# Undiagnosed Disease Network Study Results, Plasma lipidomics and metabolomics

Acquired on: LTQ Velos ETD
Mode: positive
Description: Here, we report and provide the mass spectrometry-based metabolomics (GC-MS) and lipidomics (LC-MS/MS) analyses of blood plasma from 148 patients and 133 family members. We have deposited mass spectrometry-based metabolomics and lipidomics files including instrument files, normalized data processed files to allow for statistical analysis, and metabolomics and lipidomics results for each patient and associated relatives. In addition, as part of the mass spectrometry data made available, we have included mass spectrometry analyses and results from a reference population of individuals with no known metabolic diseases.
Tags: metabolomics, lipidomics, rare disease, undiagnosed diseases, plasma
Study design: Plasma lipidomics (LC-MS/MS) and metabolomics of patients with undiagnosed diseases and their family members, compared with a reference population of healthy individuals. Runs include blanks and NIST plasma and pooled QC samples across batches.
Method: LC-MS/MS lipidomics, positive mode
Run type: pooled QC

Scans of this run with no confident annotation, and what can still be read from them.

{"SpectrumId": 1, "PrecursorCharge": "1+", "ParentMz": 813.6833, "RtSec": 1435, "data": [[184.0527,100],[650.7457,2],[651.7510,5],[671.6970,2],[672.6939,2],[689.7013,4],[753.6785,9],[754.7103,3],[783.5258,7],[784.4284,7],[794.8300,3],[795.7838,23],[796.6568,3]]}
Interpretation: Probably SM 42:2;O2, C47H93N2O6P, as [M+H]+. A better scan would help confirm this.

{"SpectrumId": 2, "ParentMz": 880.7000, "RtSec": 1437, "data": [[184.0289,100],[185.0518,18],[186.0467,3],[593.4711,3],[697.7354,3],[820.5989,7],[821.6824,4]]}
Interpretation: A weak lead: PC 44:3, C52H98NO8P, [M+H-H2O]+. What was isolated is the M+2 isotope of that ion.

{"SpectrumId": 3, "PrecursorCharge": "1+", "ParentMz": 593.5963, "RtSec": 1439, "data": [[309.3261,22,"C20H41N2+"],[310.3101,100,"C20H40NO+"],[327.3365,33,"C20H43N2O+"]]}
Interpretation: [M+H]+ of C38H76N2O2; probably CCCCCCCCCCCCCCCCCC(=O)NCCNC(=O)CCCCCCCCCCCCCCCCC or a near isomer. Likely class: Fatty Acyls.
Chance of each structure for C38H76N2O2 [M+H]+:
CCCCCCCCCCCCCCCCCC(=O)NCCNC(=O)CCCCCCCCCCCCCCCCC: 0.75
not listed: 0.25

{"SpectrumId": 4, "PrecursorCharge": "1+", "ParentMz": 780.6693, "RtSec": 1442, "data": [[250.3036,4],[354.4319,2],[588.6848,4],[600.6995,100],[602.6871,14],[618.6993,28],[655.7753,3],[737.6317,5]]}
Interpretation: The ion is C47H90NO7+. A better scan would help confirm this. Much of the strong signal is not assigned to this ion.

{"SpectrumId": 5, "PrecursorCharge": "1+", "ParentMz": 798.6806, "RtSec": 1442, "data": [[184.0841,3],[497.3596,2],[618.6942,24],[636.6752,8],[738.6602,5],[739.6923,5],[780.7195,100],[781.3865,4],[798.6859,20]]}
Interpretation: The ion is C47H92NO8+. A better scan would help confirm this. Much of the strong signal is not assigned to this ion.

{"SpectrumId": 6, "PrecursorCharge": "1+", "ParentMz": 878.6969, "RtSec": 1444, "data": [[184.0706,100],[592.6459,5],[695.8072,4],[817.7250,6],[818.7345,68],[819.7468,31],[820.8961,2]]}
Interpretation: Ion formula probably C52H97NO7P+. A better scan would help confirm this.

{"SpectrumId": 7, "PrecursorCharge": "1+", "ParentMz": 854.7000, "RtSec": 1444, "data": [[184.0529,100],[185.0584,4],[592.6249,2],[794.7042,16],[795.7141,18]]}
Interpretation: Ion formula probably C50H97NO7P+. A better scan would help confirm this.

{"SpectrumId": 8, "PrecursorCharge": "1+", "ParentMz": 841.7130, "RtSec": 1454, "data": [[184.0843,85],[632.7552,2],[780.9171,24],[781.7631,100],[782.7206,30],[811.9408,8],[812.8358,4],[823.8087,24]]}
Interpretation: Ion formula probably C49H98N2O6P+. A better scan would help confirm this.

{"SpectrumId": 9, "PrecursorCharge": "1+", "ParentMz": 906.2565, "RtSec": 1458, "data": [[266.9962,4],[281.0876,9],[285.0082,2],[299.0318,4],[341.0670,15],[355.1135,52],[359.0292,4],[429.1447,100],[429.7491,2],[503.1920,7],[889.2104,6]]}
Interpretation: Reads as siloxane background ion. A better scan would help confirm this.

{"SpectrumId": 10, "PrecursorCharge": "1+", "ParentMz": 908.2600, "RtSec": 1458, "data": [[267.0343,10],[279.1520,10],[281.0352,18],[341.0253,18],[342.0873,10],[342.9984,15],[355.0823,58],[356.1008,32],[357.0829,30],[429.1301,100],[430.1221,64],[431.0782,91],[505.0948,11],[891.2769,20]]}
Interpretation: Reads as siloxane background ion. A better scan would help confirm this.

{"SpectrumId": 11, "PrecursorCharge": "1+", "ParentMz": 837.6786, "RtSec": 1461, "data": [[146.9818,10,"C2H5NaO4P+"],[614.6227,3],[632.6342,2],[654.6156,100],[655.6212,6],[778.6072,43,"C44H86NNaO6P+ loss of C3H9N"],[779.6136,3],[837.6815,3,"C47H95N2NaO6P+ precursor"]]}
Interpretation: Probably SM 42:1;O2, C47H95N2O6P, as [M+Na]+.

{"SpectrumId": 12, "PrecursorCharge": "1+", "ParentMz": 817.7100, "RtSec": 1464, "data": [[184.0761,100,"C12H10NO+"],[185.0667,26],[186.1196,9],[693.6754,3],[798.9336,4],[799.7757,27]]}
Interpretation: Likely formula C47H97N2O6P ([M+H]+, ion C47H98N2O6P+). Likely class: Sphingolipids. A better scan would help confirm this.

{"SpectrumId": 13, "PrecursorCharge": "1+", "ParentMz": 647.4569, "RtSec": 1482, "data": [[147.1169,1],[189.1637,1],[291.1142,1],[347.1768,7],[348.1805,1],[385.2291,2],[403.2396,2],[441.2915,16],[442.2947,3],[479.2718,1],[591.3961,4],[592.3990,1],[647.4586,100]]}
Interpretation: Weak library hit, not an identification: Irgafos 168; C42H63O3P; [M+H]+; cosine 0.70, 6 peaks. Precursor loses C4H8 to 591.3961. Low-mass fragments fit 147.1169 C11H15+.

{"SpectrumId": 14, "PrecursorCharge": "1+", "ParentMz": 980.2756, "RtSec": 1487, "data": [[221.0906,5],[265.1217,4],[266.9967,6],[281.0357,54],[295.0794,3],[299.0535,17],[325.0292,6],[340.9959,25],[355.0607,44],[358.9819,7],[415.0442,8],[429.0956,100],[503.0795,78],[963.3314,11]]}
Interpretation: Reads as siloxane background ion. A better scan would help confirm this.

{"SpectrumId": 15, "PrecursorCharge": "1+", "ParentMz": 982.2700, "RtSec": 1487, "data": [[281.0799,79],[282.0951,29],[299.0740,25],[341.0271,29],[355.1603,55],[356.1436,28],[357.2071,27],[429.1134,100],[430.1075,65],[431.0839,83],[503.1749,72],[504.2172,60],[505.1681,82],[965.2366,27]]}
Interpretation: Reads as siloxane background ion. A better scan would help confirm this.

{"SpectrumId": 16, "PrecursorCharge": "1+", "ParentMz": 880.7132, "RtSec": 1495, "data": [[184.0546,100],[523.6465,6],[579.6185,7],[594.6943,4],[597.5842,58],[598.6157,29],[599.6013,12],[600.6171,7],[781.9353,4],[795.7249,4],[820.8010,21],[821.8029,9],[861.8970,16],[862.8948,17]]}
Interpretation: Ion formula probably C52H99NO7P+. A better scan would help confirm this.

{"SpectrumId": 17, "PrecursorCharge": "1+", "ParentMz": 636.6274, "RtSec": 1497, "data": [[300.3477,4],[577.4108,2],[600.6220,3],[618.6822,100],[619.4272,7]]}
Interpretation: The ion is C41H82NO3+. A better scan would help confirm this. Much of the strong signal is not assigned to this ion.

{"SpectrumId": 18, "PrecursorCharge": "1+", "ParentMz": 263.2686, "RtSec": 1503, "data": [[104.9921,2],[132.1382,100,"C7H18NO+ loss of C7H17NO"],[146.1539,2]]}
Interpretation: Ion formula probably C14H35N2O2+.

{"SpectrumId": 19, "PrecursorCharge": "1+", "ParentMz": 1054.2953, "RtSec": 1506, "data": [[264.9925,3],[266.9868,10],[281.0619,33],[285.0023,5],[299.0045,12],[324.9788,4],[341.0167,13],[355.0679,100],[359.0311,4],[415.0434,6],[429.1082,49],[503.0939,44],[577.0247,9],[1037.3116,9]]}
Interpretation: Reads as siloxane background ion. A better scan would help confirm this.

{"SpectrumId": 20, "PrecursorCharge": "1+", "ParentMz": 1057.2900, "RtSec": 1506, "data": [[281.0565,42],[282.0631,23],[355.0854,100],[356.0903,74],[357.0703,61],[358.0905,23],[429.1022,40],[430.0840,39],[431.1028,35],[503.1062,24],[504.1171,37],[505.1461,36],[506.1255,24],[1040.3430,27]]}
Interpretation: Reads as siloxane background ion. A better scan would help confirm this.

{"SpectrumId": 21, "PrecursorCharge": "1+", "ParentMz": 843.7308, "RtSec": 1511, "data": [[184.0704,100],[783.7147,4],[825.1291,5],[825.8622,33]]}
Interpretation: Ion formula probably C49H100N2O6P+. A better scan would help confirm this.

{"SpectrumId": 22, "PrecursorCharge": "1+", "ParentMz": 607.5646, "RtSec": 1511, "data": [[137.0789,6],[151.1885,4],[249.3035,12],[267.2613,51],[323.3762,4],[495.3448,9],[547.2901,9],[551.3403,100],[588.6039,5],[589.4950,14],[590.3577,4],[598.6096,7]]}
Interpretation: Ion formula probably C39H75O4+.

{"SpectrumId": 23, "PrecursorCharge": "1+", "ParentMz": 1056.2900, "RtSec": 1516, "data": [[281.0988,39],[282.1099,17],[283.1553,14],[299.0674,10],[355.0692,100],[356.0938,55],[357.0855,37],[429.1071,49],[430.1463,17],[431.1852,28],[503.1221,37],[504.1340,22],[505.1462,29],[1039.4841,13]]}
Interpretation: Reads as siloxane background ion. A better scan would help confirm this.

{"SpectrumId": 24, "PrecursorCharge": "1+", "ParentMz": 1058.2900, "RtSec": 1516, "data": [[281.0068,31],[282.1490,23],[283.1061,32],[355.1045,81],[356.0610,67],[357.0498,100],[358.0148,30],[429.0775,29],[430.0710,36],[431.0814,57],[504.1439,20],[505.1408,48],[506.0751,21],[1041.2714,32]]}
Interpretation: Reads as siloxane background ion. A better scan would help confirm this.

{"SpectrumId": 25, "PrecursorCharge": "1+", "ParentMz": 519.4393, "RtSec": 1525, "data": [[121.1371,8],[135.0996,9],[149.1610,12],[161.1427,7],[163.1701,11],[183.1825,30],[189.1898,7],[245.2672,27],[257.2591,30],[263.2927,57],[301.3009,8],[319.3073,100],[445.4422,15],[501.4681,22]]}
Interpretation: Ion formula probably C33H59O4+. A better scan would help confirm this.

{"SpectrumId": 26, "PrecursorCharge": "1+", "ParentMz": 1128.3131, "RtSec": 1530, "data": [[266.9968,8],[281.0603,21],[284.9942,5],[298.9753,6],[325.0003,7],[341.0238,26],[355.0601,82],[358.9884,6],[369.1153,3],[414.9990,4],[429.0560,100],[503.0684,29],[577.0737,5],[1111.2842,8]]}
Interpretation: Reads as siloxane background ion. A better scan would help confirm this.

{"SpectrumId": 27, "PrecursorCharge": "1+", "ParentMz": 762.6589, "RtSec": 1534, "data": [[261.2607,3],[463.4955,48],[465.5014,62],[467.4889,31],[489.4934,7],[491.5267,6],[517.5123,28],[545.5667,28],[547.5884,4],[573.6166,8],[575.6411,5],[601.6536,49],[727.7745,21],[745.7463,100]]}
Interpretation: The ion is C47H88NO6+. A better scan would help confirm this.

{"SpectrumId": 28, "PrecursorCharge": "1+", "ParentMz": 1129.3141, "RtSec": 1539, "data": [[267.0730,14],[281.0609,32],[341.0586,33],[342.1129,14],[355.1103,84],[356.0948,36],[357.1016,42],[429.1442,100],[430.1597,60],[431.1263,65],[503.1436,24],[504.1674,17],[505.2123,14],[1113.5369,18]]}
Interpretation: Reads as siloxane background ion. A better scan would help confirm this.

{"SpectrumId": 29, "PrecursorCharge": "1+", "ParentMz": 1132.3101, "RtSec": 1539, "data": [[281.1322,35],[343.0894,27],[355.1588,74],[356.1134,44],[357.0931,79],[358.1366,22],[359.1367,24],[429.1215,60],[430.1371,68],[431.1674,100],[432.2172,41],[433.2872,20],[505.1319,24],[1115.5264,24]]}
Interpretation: Reads as siloxane background ion. A better scan would help confirm this.
